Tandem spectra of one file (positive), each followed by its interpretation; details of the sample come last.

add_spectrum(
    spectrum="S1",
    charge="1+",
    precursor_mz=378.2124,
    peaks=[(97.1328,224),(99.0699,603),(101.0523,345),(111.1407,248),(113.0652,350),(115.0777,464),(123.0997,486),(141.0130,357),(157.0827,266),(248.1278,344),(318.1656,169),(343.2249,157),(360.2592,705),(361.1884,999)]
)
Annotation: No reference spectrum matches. Formula: undetermined. Observed at 12.5 min.

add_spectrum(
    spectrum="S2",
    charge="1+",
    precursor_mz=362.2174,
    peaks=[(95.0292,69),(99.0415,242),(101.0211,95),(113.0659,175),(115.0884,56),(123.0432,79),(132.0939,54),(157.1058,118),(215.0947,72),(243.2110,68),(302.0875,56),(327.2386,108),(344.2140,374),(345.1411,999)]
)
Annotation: Ion formula C17H32NO7+; adduct and structure open. A better scan would help confirm this. Observed at 12.5 min.

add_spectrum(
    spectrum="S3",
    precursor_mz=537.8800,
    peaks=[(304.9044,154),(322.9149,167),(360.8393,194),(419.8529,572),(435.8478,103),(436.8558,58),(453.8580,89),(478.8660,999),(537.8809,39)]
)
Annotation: Reads as inorganic or metal-containing ion. Observed at 12.5 min.

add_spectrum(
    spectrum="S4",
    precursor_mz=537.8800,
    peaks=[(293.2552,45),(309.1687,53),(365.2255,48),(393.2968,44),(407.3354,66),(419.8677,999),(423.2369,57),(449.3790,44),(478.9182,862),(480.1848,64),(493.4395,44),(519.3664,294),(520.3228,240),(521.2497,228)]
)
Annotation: Reads as inorganic or metal-containing ion. A better scan would help confirm this. Observed at 12.5 min.

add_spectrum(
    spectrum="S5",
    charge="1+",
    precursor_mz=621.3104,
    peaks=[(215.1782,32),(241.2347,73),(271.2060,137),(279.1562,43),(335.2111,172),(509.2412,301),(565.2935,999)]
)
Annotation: Ion formula C33H51O7P2+; adduct and structure open. A better scan would help confirm this. Observed at 12.5 min.

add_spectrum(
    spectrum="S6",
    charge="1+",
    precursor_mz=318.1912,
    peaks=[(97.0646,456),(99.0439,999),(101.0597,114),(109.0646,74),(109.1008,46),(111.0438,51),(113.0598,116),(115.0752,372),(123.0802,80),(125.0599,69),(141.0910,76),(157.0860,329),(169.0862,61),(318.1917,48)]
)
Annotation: C15H28NO6+; most likely C15H24O6 as [M+NH4]+. No structure assigned. Observed at 12.5 min.
Structure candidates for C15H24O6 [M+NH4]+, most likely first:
CC=COC1C(C2COC(C)(C)O2)OC2OC(C)(C)OC21 (11%)
not listed (89%)
Peaks:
97.0646 C6H9O+
99.0439 C5H7O2+
101.0597 C5H9O2+
109.0646 C7H9O+
109.1008 C8H13+
111.0438 C6H7O2+
113.0598 C6H9O2+
115.0752 C6H11O2+
123.0802 C8H11O+
125.0599 C7H9O2+
141.0910 C8H13O2+
157.0860 C8H13O3+
169.0862 C9H13O3+
318.1917 C15H28NO6+ (precursor)

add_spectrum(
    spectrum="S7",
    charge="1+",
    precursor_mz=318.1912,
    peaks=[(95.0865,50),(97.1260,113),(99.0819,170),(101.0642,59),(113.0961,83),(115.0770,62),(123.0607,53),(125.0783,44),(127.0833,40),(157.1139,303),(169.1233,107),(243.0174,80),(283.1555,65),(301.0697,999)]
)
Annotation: Ion formula C15H28NO6+; adduct and structure open. A better scan would help confirm this. Much of the strong signal is not assigned to this ion. Observed at 12.6 min.

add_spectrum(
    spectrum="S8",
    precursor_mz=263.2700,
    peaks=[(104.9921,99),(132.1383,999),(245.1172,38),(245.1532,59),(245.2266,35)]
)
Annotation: Tentative composition C14H35N2O2+. Observed at 12.6 min.
Peaks:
132.1383 C7H18NO+

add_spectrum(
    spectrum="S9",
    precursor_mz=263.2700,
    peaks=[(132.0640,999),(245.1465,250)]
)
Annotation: Tentative composition C14H35N2O2+. A better scan would help confirm this. Much of the strong signal is not assigned to this ion. Observed at 12.6 min.

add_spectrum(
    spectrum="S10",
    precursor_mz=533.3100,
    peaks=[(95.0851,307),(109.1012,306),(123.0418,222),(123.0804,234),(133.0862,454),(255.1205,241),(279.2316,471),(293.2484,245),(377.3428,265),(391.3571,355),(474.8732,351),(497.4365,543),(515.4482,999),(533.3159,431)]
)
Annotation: Tentative composition C30H45O8+. A better scan would help confirm this. Observed at 12.6 min.

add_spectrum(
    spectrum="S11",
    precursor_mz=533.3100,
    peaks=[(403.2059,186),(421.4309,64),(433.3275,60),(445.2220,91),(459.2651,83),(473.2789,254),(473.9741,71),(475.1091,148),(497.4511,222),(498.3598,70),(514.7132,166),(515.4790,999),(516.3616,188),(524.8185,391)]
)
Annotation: Tentative composition C30H45O8+. A better scan would help confirm this. Observed at 12.7 min.

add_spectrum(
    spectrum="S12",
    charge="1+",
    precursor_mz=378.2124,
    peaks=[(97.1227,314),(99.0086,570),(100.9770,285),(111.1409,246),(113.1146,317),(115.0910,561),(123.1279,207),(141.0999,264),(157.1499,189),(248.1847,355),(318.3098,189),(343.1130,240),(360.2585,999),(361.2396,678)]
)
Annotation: Tentative composition C17H32NO8+. A better scan would help confirm this. Observed at 12.7 min.

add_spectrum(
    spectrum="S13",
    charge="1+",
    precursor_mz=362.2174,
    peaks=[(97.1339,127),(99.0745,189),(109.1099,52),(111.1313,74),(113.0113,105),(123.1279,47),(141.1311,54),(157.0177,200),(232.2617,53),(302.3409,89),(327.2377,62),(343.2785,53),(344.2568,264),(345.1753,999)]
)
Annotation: Tentative composition C17H32NO7+. A better scan would help confirm this. Observed at 12.7 min.

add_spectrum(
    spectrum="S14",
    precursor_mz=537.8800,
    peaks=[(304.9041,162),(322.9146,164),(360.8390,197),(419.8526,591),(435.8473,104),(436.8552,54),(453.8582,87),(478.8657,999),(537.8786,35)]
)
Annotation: Reads as inorganic or metal-containing ion. Observed at 12.7 min.

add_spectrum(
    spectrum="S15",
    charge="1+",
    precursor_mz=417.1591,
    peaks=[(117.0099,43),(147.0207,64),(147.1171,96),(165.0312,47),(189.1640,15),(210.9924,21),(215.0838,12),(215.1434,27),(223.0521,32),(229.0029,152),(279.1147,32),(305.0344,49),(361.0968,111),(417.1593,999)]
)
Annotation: C19H31O6P2+; most likely C19H30O6P2 as [M+H]+. No structure assigned. Observed at 12.8 min.
Structure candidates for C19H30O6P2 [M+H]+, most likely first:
CC(C)(C)c1ccc(OP2OCC3(COP(O)OC3)CO2)c(C(C)(C)C)c1 (55%)
not listed (45%)
Peaks:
147.0207 C5H8O3P+
147.1171 C11H15+
189.1640 C14H21+
210.9924 C5H9O5P2+
215.0838 C10H16O3P+
215.1434 C15H19O+
223.0521 C11H12O3P+
229.0029 C5H11O6P2+
279.1147 C15H20O3P+
305.0344 C11H15O6P2+
361.0968 C15H23O6P2+ loss of C4H8
417.1593 C19H31O6P2+ (precursor)

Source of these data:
Species: Homo sapiens
MS platform: LTQ Velos ETD
Preparation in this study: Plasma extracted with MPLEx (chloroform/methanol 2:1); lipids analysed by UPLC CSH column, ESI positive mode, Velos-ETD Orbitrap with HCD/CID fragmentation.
Method: LC-MS/MS lipidomics, positive mode
Material: blood plasma
Clinical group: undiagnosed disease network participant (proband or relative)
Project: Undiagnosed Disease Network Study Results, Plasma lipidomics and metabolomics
